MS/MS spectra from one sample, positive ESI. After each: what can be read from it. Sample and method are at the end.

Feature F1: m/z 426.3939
138.1294 [10]; 166.1253 [14]; 184.1348 [30] "C10H18NO2+"; 185.1361 [4]; 242.2847 [19] "C16H36N+"; 243.2886 [6]; 380.3860 [6] "C25H50NO+ loss of CH2O2"; 408.3846 [100] "C26H50NO2+ loss of H2O"; 409.3899 [19]; 426.3947 [67] "C26H52NO3+ precursor"
Result: Composition C26H52NO3+; not identified further. A better scan would help confirm this. (p = 0.96). Eluted at 7.8 min.

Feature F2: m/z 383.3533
99.0447 [4] "C5H7O2+"; 99.1175 [6] "C7H15+"; 109.1020 [100] "C8H13+"; 127.1114 [16] "C8H15O+"; 128.1155 [4]; 236.2315 [4]; 249.0527 [5]; 328.1312 [4]; 338.3431 [7]; 365.3497 [9]
Result: Ion formula probably C24H47O3+. A better scan would help confirm this. (p = 0.89). Eluted at 7.7 min.

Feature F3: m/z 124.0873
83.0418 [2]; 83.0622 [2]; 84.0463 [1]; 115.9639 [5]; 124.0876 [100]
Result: Ion formula probably C6H10N3+. A better scan would help confirm this. Eluted at 7.8 min.

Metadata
Organism: Homo sapiens
Instrument: impact
Study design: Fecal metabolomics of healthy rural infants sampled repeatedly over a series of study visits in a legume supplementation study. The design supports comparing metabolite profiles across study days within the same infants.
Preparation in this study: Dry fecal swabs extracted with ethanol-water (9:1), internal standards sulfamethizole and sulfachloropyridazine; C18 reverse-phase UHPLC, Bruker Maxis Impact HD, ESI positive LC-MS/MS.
Sample: method: C18 reverse phase, ESI positive, Maxis Impact HD; extract: ethanol-water (9:1); time: day 0; material: feces; clinical group: healthy
Data set: Malawi Legume Study
Tags: Stool, metabolomics
